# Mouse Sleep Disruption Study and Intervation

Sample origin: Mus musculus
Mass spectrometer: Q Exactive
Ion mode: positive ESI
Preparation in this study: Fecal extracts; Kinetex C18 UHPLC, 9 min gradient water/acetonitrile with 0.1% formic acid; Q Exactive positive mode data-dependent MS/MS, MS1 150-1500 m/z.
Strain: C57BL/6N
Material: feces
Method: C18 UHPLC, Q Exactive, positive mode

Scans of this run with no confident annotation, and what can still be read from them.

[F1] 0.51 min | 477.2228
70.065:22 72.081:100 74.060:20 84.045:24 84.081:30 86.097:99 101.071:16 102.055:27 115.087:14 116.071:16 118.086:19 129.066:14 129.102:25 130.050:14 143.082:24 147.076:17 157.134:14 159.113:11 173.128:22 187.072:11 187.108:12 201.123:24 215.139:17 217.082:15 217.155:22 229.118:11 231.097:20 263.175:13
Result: Ion formula probably C22H34N2NaO8+. Another ion of the same compound would help confirm this. Estimated probability 0.53.

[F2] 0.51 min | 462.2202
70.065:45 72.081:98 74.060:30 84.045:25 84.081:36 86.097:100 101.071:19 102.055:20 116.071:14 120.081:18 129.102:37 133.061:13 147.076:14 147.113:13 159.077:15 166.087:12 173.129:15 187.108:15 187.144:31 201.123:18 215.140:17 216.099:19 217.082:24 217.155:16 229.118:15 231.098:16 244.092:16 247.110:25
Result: Ion C18H32N5O9+, likely [M+H]+ of C18H31N5O9; structure open. Estimated probability 0.71.

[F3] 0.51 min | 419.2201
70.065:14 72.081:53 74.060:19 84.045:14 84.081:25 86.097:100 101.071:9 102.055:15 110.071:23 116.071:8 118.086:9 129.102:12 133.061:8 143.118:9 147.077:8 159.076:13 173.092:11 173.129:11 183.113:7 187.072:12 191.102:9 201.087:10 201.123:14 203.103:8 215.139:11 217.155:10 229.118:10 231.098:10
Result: By mass alone: 86.097 C5H12N+, 84.081 C5H10N+, 72.081 C4H10N+. Possible markers: 86.097 (leucine or isoleucine immonium), 84.081 (lysine or pipecolate immonium).

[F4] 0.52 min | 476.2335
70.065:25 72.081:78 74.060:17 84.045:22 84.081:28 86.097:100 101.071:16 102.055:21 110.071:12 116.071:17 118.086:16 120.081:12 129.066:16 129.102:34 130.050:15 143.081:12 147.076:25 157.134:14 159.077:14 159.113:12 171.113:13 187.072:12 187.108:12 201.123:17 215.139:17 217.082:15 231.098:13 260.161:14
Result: Ion C19H34N5O9+, likely [M+H]+ of C19H33N5O9; structure open. A better scan would help confirm this. Estimated probability 0.75.

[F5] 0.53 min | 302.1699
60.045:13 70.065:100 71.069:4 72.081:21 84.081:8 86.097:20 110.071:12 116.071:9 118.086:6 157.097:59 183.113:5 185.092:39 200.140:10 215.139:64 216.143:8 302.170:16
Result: [M+H]+ of C13H23N3O5; probably Ser-Pro-Val, CC(C)C(NC(=O)C1CCCN1C(=O)C(N)CO)C(=O)O or a near isomer. Estimated probability 0.71.
Structure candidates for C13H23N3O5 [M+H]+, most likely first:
- Ser-Pro-Val, CC(C)C(NC(=O)C1CCCN1C(=O)C(N)CO)C(=O)O 71%
- none of these 29%

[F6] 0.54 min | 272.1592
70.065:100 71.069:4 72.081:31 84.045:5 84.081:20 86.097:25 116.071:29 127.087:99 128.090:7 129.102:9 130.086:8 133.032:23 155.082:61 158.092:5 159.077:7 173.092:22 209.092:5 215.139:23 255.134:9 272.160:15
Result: [M+H]+ of C12H21N3O4; a weak lead is Gly-Pro-Val, CC(C)C(NC(=O)C1CCCN1C(=O)CN)C(=O)O or something close to it. Estimated probability 0.64.
Structure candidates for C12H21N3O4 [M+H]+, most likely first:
- Gly-Pro-Val, CC(C)C(NC(=O)C1CCCN1C(=O)CN)C(=O)O 64%
- none of these 36%

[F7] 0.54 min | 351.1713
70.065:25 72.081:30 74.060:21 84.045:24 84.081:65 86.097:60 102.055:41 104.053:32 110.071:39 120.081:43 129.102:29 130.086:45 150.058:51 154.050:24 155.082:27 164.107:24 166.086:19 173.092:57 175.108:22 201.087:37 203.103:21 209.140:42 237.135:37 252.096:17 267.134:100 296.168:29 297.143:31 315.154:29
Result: By mass alone: 173.092 C7H13N2O3+, 86.097 C5H12N+, 84.081 C5H10N+. Possible markers: 86.097 (leucine or isoleucine immonium), 84.081 (lysine or pipecolate immonium).

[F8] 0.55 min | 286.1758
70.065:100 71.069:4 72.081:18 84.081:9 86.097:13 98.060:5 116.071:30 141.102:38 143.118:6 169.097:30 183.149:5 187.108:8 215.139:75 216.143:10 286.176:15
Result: [M+H]+ of C13H23N3O4; a weak lead is Ala-Pro-Val, CC(N)C(=O)N1CCCC1C(=O)NC(C(=O)O)C(C)C or something close to it. Estimated probability 0.62.
Structure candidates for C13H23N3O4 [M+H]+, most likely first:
- Ala-Pro-Val, CC(N)C(=O)N1CCCC1C(=O)NC(C(=O)O)C(C)C 62%
- none of these 38%

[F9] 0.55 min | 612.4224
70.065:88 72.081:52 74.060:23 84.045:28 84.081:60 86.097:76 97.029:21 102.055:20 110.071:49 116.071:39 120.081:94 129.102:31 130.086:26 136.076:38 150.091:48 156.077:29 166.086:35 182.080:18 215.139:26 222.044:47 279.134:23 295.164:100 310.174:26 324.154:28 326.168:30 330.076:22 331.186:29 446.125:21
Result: By mass alone: 86.097 C5H12N+, 84.081 C5H10N+, 70.065 C4H8N+. Possible markers: 86.097 (leucine or isoleucine immonium), 84.081 (lysine or pipecolate immonium), 70.065 (proline immonium). Formula candidates: C32H58N3O8+ 0.12.

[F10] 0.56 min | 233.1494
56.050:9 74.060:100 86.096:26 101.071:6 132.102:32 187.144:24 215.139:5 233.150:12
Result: Losses from the precursor: CH2O2 to 187.144. Ion C10H21N2O4+, likely [M+H]+ of C10H20N2O4; structure open. Estimated probability 0.99.
Structure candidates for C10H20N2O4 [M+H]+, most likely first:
- Threonylleucine, CC(C)CC(NC(=O)C(N)C(C)O)C(=O)O 30%
- Thr-Ile, CCC(C)C(NC(=O)C(N)C(C)O)C(=O)O 10%
- none of these 60%

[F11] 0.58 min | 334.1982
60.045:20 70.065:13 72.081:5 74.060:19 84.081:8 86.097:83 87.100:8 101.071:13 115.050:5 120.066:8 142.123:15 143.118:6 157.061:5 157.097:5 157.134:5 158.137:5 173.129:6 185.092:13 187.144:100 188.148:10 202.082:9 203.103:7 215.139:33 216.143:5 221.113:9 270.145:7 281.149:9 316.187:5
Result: [M+H]+ of C14H27N3O6; a weak lead is Leu-Thr-Thr, CC(C)CC(N)C(=O)NC(C(=O)NC(C(=O)O)C(C)O)C(C)O or something close to it. Estimated probability 0.51.
Structure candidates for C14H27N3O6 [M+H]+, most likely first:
- Leu-Thr-Thr, CC(C)CC(N)C(=O)NC(C(=O)NC(C(=O)O)C(C)O)C(C)O 28%
- Ile-Thr-Thr, CCC(C)C(N)C(=O)NC(C(=O)NC(C(=O)O)C(C)O)C(C)O 8%
- none of these 64%

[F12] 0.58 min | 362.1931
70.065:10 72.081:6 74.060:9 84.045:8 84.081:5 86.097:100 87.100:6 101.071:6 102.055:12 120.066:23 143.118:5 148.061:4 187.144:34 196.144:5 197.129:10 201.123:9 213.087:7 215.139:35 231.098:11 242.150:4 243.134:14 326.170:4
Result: [M+H]+ of C15H27N3O7; a weak lead is Leu-Thr-Glu, CC(C)CC(N)C(=O)NC(C(=O)NC(CCC(=O)O)C(=O)O)C(C)O or something close to it. Estimated probability 0.51.
Structure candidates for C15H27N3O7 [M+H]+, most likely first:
- Leu-Glu-Thr, CC(C)CC(N)C(=O)NC(CCC(=O)O)C(=O)NC(C(=O)O)C(C)O 9%
- Ile-Glu-Thr, CCC(C)C(N)C(=O)NC(CCC(=O)O)C(=O)NC(C(=O)O)C(C)O 5%
- Leu-Thr-Glu, CC(C)CC(N)C(=O)NC(C(=O)NC(CCC(=O)O)C(=O)O)C(C)O 4%
- none of these 82%

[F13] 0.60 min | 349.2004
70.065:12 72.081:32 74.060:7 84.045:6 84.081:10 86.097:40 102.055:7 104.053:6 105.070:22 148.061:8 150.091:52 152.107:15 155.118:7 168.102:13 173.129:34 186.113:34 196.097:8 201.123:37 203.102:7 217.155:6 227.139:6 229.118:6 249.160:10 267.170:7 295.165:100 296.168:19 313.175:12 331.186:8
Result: By mass alone: 105.070 C8H9+, 86.097 C5H12N+, 72.081 C4H10N+. Possible markers: 86.097 (leucine or isoleucine immonium).

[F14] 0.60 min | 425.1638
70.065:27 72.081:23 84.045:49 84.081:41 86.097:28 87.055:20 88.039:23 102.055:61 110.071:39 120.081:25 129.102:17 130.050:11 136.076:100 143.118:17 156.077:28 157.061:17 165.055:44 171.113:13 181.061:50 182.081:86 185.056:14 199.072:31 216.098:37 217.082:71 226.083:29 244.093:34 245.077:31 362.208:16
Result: [M+H]+ of C18H24N4O8; a weak lead is Asn-Glu-Tyr, NC(=O)CC(N)C(=O)NC(CCC(=O)O)C(=O)NC(Cc1ccc(O)cc1)C(=O)O or something close to it. Estimated probability 0.52.
Structure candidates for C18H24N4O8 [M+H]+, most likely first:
- Asn-Glu-Tyr, NC(=O)CC(N)C(=O)NC(CCC(=O)O)C(=O)NC(Cc1ccc(O)cc1)C(=O)O 39%
- none of these 61%

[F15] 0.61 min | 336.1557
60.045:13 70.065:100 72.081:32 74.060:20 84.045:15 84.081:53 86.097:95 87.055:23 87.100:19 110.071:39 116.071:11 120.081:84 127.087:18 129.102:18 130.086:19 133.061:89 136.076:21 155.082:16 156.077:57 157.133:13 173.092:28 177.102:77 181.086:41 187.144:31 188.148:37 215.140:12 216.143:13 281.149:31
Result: [M+H]+ of C16H21N3O5; a weak lead is Gly-Pro-Tyr, NCC(=O)N1CCCC1C(=O)NC(Cc1ccc(O)cc1)C(=O)O or something close to it. A better scan would help confirm this. Estimated probability 0.59.
Structure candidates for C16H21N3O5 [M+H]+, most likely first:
- Gly-Pro-Tyr, NCC(=O)N1CCCC1C(=O)NC(Cc1ccc(O)cc1)C(=O)O 59%
- none of these 41%

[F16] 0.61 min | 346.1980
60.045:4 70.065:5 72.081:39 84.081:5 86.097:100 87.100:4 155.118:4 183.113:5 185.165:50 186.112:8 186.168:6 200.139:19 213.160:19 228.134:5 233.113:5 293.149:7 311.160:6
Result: Losses from the precursor: C6H10O4 to 200.139. Ion C15H28N3O6+, likely [M+H]+ of C15H27N3O6; structure open. Estimated probability 0.96.
Structure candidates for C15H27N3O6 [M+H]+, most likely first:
- Val-Leu-Asp, CC(C)CC(NC(=O)C(N)C(C)C)C(=O)NC(CC(=O)O)C(=O)O 11%
- Val-Ile-Asp, CCC(C)C(NC(=O)C(N)C(C)C)C(=O)NC(CC(=O)O)C(=O)O 5%
- Leu-Val-Asp, CC(C)CC(N)C(=O)NC(C(=O)NC(CC(=O)O)C(=O)O)C(C)C 3%
- none of these 81%

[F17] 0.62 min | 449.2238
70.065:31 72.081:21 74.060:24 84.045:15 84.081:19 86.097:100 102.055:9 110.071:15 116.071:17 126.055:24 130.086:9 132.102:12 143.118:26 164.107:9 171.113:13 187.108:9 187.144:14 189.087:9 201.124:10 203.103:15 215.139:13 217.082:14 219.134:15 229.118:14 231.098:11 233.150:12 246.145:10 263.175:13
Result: Ion C18H33N4O9+, likely [M+H]+ of C18H32N4O9; structure open. A better scan would help confirm this. Estimated probability 0.92.

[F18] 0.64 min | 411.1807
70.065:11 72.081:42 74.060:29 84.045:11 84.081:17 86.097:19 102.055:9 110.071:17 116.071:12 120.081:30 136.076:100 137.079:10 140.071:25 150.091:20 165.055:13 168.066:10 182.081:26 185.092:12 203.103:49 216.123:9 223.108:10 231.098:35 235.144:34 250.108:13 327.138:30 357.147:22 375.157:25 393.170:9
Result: By mass alone: 86.097 C5H12N+, 74.060 C3H8NO+, 72.081 C4H10N+. Possible markers: 86.097 (leucine or isoleucine immonium).

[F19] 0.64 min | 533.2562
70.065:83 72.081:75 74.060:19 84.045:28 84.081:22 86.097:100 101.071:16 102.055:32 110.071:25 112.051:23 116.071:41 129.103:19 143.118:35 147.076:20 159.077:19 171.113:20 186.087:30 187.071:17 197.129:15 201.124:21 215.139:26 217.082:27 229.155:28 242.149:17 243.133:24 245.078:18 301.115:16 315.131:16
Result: By mass alone: 86.097 C5H12N+, 72.081 C4H10N+, 70.065 C4H8N+. Possible markers: 86.097 (leucine or isoleucine immonium), 70.065 (proline immonium).
